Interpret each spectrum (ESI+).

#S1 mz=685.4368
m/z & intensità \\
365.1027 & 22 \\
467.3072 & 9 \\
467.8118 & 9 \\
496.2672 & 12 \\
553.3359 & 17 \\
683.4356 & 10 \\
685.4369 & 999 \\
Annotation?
Tentative composition C42H63NaO4P+. Another ion of the same compound would help confirm this. Observed at 687 s.

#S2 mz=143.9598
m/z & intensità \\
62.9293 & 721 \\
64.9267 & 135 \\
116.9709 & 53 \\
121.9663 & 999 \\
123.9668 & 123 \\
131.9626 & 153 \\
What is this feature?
Likely inorganic or metal-containing ion. (p = 0.80). Observed at 676 s.

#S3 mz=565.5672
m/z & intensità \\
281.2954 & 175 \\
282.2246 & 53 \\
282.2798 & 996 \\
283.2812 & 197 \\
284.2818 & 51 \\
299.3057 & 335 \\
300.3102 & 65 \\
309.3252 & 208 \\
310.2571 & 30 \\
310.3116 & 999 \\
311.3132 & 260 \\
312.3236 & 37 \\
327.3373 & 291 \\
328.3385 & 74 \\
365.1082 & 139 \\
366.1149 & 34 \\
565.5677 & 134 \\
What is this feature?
[M+H]+ of C36H72N2O2; probably N-[2-(hexadecanoylamino)ethyl]octadecanamide, CCCCCCCCCCCCCCCCCC(=O)NCCNC(=O)CCCCCCCCCCCCCCC or a near isomer. Class: Fatty Acyls. (p = 0.73). Observed at 601 s.
Annotated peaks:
  281.2954: C18H37N2+
  282.2798: C18H36NO+
  299.3057: C18H39N2O+
  310.3116: C20H40NO+
  327.3373: C20H43N2O+
  565.5677: precursor
Candidates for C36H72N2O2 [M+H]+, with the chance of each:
  N-[2-(hexadecanoylamino)ethyl]octadecanamide, CCCCCCCCCCCCCCCCCC(=O)NCCNC(=O)CCCCCCCCCCCCCCC 0.73
  none of these 0.27

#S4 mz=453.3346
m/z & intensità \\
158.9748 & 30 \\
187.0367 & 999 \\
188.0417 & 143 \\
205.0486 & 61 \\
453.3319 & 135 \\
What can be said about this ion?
Tentative composition C28H46NaO3+. (p = 0.58). Observed at 611 s.
Annotated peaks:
  187.0367: C9H8NaO3+
  453.3319: precursor
Candidates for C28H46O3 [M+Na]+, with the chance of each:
  Cc1c(O)cc2c(c1C=O)OC(C)(CCCC(C)CCCC(C)CCCC(C)C)CC2 0.11
  Cc1cc(O)c(C=O)c2c1OC(C)(CCCC(C)CCCC(C)CCCC(C)C)CC2 0.10
  CC(=O)c1c(O)ccc2c1OC(C)(CCCC(C)CCCC(C)CCCC(C)C)CC2 0.06
  CC(=O)c1cc2c(cc1O)OC(C)(CCCC(C)CCCC(C)CCCC(C)C)CC2 0.04
  none of these 0.69

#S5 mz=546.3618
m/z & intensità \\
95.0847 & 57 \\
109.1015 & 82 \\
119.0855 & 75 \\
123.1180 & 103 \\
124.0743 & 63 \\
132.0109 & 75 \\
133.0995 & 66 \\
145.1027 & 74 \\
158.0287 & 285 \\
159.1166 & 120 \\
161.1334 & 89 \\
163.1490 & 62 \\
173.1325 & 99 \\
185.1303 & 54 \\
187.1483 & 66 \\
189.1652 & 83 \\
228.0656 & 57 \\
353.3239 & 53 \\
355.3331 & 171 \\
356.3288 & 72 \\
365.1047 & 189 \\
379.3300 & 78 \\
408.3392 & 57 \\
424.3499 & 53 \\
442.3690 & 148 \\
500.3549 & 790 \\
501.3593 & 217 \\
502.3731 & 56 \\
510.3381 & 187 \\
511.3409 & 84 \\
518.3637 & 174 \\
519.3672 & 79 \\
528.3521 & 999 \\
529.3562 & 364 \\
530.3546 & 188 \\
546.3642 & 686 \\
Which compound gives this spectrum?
Losses from the precursor: H2O to 528.3521, CH2O2 to 500.3549. By mass alone: 173.1325 C13H17+, 163.1490 C12H19+, 161.1334 C12H17+, 159.1166 C12H15+, 119.0855 C9H11+, 109.1015 C8H13+. Observed at 591 s.

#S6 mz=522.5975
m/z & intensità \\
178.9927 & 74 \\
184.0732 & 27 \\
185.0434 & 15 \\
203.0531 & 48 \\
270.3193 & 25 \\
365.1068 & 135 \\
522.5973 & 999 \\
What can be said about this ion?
Tentative composition C36H76N+. This scan alone may not settle the call. Observed at 600 s.

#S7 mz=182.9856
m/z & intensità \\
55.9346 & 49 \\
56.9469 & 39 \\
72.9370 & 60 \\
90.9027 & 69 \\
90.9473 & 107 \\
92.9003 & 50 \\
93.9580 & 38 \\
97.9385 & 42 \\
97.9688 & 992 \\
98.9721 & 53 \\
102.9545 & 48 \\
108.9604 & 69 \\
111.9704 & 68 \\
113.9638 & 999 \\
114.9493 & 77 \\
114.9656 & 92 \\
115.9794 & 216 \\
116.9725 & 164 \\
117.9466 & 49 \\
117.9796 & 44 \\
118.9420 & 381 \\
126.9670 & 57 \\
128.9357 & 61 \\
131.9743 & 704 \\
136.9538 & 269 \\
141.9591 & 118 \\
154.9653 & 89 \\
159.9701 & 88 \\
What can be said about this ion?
Likely inorganic or metal-containing ion. (p = 0.80). Observed at 745 s.

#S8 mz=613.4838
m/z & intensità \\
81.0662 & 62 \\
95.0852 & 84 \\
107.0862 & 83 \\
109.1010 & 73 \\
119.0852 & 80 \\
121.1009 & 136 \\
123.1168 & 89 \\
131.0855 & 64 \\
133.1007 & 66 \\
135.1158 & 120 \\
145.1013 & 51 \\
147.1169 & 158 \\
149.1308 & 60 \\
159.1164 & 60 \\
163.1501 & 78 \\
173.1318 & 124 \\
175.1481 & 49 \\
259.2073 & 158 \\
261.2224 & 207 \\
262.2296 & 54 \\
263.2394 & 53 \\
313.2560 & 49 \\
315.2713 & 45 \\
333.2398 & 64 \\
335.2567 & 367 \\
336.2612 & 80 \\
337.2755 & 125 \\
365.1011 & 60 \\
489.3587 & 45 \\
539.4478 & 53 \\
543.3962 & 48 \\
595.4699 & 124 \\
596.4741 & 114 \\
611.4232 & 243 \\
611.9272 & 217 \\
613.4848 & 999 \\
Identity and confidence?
Ion formula C39H65O5+; adduct and structure open. Observed at 586 s.

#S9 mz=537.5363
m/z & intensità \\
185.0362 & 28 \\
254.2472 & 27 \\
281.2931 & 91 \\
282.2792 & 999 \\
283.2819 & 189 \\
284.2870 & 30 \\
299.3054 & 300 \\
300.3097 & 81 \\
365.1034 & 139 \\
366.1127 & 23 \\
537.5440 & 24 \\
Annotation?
Tentatively N-[2-(hexadecanoylamino)ethyl]hexadecanamide, CCCCCCCCCCCCCCCC(=O)NCCNC(=O)CCCCCCCCCCCCCCC or a related isomer (C34H68N2O2, [M+H]+). Class: Fatty Acyls. This scan alone may not settle the call. (p = 0.67). Observed at 694 s.
Annotated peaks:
  282.2792: C18H36NO+
  299.3054: C18H39N2O+
Candidates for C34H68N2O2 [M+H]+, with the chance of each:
  N-[2-(hexadecanoylamino)ethyl]hexadecanamide, CCCCCCCCCCCCCCCC(=O)NCCNC(=O)CCCCCCCCCCCCCCC 0.67
  none of these 0.33

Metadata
Source given for the study: food metagenome
Acquired on: maXis
Preparation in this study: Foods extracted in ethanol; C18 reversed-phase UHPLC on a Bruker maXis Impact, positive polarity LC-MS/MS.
Run details: extract: ethanol; dose: 1x dilution; method: C18 RP-UHPLC, positive mode, maXis Impact; material: food
Project: FOOD Project - Plate 1
Keywords: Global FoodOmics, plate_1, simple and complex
